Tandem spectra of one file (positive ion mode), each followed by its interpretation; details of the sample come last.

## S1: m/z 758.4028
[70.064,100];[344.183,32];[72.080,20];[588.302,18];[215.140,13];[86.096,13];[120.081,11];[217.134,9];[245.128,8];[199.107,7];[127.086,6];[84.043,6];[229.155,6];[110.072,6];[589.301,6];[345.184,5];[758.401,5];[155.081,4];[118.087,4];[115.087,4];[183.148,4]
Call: Low-mass fragments fit 120.081 C8H10N+, 72.080 C4H10N+, 70.064 C4H8N+. Commonly read as 70.064 (proline immonium), though other structures fit. RT 9.4 min.

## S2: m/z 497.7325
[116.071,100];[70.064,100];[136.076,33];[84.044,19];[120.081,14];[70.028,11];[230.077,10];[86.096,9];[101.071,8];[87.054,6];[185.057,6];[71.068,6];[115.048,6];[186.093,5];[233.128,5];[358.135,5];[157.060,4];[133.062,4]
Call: Low-mass fragments fit 136.076 C8H10NO+, 120.081 C8H10N+, 116.071 C5H10NO2+, 101.071 C4H9N2O+, 86.096 C5H12N+, 84.044 C4H6NO+, 70.028 C3H4NO+. Commonly read as 136.076 (tyrosine immonium), 84.044 (glutamate or glutamine fragment), though other structures fit. RT 9.4 min.

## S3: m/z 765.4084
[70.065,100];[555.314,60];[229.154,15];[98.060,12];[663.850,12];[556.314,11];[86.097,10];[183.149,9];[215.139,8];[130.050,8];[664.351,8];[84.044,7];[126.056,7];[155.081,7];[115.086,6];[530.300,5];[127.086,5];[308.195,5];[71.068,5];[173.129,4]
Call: Low-mass fragments fit 130.050 C5H8NO3+, 115.086 C5H11N2O+, 98.060 C5H8NO+, 86.097 C5H12N+, 70.065 C4H8N+. Commonly read as 70.065 (proline immonium), though other structures fit. RT 9.4 min.

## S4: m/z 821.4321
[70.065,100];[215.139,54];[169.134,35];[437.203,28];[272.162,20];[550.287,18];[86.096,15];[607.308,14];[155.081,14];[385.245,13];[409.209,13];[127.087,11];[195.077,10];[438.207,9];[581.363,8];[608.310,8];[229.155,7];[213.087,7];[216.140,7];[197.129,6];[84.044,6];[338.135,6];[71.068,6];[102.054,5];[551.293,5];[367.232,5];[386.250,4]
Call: Low-mass fragments fit 169.134 C9H17N2O+, 127.087 C6H11N2O+, 102.054 C4H8NO2+, 86.096 C5H12N+, 84.044 C4H6NO+, 70.065 C4H8N+. Commonly read as 86.096 (leucine or isoleucine immonium), 70.065 (proline immonium), though other structures fit. RT 9.4 min.

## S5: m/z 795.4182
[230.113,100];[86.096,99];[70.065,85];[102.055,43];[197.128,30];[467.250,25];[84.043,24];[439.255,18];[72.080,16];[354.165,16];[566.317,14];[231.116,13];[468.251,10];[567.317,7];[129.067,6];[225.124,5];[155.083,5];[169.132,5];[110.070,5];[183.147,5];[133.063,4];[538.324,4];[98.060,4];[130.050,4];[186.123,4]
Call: Low-mass fragments fit 102.055 C4H8NO2+, 86.096 C5H12N+, 72.080 C4H10N+, 70.065 C4H8N+. Commonly read as 86.096 (leucine or isoleucine immonium), 70.065 (proline immonium), though other structures fit. RT 9.4 min.

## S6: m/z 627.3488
[70.065,100] C4H8N+;[383.229,40] C18H31N4O5+;[229.156,28] C11H21N2O3+;[627.348,22] C32H47N6O7+ (precursor);[155.082,10] C7H11N2O2+;[120.081,9] C8H10N+;[217.133,9] C13H17N2O+;[286.176,8] C13H24N3O4+;[127.086,8] C6H11N2O+;[384.232,8];[245.128,7] C14H17N2O2+;[530.298,6] C27H40N5O6+ loss of C5H7NO
Call: Likely Isoleucine, L-prolyl-phenylalanyl-prolylglycyl-prolyl-, CCC(C)C(NC(=O)C1CCCN1C(=O)CNC(=O)C1CCCN1C(=O)C(Cc1ccccc1)NC(=O)C1CCCN1)C(=O)O or a close isomer (C32H46N6O7, [M+H]+). Likely class: Polypeptides. RT 9.4 min.
Possible structures for C32H46N6O7 [M+H]+ (probability): Isoleucine, L-prolyl-phenylalanyl-prolylglycyl-prolyl-, CCC(C)C(NC(=O)C1CCCN1C(=O)CNC(=O)C1CCCN1C(=O)C(Cc1ccccc1)NC(=O)C1CCCN1)C(=O)O, p=73%; not listed, p=27%

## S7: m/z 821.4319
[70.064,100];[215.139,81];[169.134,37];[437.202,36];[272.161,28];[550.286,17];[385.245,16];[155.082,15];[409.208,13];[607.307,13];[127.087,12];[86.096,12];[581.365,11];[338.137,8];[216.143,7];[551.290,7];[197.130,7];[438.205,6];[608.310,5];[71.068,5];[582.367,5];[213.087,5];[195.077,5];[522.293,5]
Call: Low-mass fragments fit 169.134 C9H17N2O+, 155.082 C7H11N2O2+, 127.087 C6H11N2O+, 70.064 C4H8N+. Commonly read as 70.064 (proline immonium), though other structures fit. RT 9.4 min.

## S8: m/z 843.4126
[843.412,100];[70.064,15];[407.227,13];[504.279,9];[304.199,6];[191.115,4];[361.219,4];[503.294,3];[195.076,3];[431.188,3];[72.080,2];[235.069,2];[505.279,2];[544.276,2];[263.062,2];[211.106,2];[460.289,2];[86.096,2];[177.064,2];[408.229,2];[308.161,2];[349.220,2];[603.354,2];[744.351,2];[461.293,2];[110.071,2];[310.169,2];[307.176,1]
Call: Low-mass fragments fit 110.071 C5H8N3+, 86.096 C5H12N+, 72.080 C4H10N+. RT 9.4 min.

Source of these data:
Organism or sample type: Pseudomonas aeruginosa
Acquired on: timsTOF Pro
Preparation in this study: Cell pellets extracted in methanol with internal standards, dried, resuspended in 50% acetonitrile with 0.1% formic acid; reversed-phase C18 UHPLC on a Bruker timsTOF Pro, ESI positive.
Medium: LB medium
Strain: isolate ZG8510487
Method: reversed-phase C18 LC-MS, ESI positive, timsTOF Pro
Time: grown to OD600 about 2
Extract: methanol
Material: bacterial cell pellet
Study: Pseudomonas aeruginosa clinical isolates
